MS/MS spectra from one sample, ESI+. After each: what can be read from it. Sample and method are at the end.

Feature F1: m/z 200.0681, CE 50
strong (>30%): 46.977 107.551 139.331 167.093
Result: The ion is C7H15KNO3+. This ion alone may not settle the call. Some main peaks are unassigned, so the spectrum may be mixed. Eluted at 7.5 min.

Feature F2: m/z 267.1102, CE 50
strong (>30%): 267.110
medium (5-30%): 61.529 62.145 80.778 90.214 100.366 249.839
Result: The ion is C11H20KN2O3+. This ion alone may not settle the call. Eluted at 7.5 min.

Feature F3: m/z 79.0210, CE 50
strong (>30%): 79.021 [C2H7OS+ (precursor)]
medium (5-30%): 46.260 61.011 [C2H5S+ (loss of H2O)] 63.998
weak (<5%): 61.196
Result: Best structure, with high confidence: Dimethyl sulfoxide, C[S+](C)[O-] (C2H6OS, [M+H]+). Confidence 0.90. Eluted at 7.5 min.
Candidates for C2H6OS [M+H]+, with the chance of each: Dimethyl sulfoxide, C[S+](C)[O-] 0.90; something else 0.10

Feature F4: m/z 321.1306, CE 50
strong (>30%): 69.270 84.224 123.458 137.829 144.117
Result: The ion is C12H26KO7+. This ion alone may not settle the call. Some main peaks are unassigned, so the spectrum may be mixed. Eluted at 7.5 min.

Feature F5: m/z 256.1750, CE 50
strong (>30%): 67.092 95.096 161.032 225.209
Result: The ion is C10H26NO6+. This ion alone may not settle the call. Some main peaks are unassigned, so the spectrum may be mixed. Eluted at 7.5 min.

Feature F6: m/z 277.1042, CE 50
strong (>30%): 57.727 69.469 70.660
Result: The ion is C10H22KO6+. This ion alone may not settle the call. Some main peaks are unassigned, so the spectrum may be mixed. Eluted at 7.5 min.

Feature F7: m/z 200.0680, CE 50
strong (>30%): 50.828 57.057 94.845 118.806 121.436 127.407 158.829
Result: The ion is C7H15KNO3+. This ion alone may not settle the call. Some main peaks are unassigned, so the spectrum may be mixed. Eluted at 7.5 min.

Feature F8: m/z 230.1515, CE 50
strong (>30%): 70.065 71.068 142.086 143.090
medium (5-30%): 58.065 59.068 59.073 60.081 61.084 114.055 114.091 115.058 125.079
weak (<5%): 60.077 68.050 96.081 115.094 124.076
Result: Low-mass fragments fit 142.086 C7H12NO2+, 114.091 C6H12NO+, 114.055 C5H8NO2+, 70.065 C4H8N+, 60.081 C3H10N+, 58.065 C3H8N+. Commonly read as 70.065 (proline immonium), though other structures fit. The spectrum may be mixed. Eluted at 7.5 min.

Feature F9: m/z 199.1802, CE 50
strong (>30%): 74.096 [C4H12N+ (loss of C7H11NO)] 100.076 [C5H10NO+ (loss of C6H13N)]
medium (5-30%): 88.933 170.870
Result: Ion C11H23N2O+, likely [M+H]+ of C11H22N2O; structure open. Likely class: Organic carbonic acids and derivatives. Confidence 0.89. Eluted at 7.5 min.
Candidates for C11H22N2O [M+H]+, with the chance of each: 3-cyclohexyl-1,1-diethylurea, CCN(CC)C(=O)NC1CCCCC1 0.37; something else 0.63

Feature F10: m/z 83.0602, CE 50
strong (>30%): 42.034 [C2H4N+ (loss of C2H3N)]
medium (5-30%): 83.060 [C4H7N2+ (precursor)]
weak (<5%): 59.049 66.313 72.265 79.678
Result: The ion is C4H7N2+. Confidence 0.99. Eluted at 7.5 min.

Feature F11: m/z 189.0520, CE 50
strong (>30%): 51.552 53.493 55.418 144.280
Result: Ion formula probably C6H14KO4+. This ion alone may not settle the call. Some main peaks are unassigned, so the spectrum may be mixed. Eluted at 7.5 min.

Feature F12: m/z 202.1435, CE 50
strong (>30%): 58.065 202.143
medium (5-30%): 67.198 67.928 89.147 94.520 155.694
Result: The ion is C10H20NO3+. This scan alone may not settle the call. The spectrum may be mixed. Eluted at 7.5 min.

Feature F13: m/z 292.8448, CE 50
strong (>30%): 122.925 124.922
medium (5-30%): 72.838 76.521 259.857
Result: Likely inorganic or metal-containing ion. Confidence 0.80. Eluted at 7.5 min.

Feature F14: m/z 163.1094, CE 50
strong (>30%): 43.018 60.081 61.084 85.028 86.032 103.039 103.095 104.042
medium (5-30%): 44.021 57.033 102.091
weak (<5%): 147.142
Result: Low-mass fragments fit 103.039 C4H7O3+, 102.091 C5H12NO+, 60.081 C3H10N+, 57.033 C3H5O+, 43.018 C2H3O+. The spectrum may be mixed. Eluted at 7.5 min.

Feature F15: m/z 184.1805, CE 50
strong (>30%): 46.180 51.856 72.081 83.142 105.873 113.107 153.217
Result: Ion C10H22N3+, likely [M+H]+ of C10H21N3; structure open. Some main peaks are unassigned, so the spectrum may be mixed. Eluted at 7.5 min.

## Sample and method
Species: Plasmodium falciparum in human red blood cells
MS platform: Thermo Orbitrap Exploris 240
Time: 12 h
Strain: PfD7-GFP
Material: red blood cells
Dose: 41 µM
Health: infected
Run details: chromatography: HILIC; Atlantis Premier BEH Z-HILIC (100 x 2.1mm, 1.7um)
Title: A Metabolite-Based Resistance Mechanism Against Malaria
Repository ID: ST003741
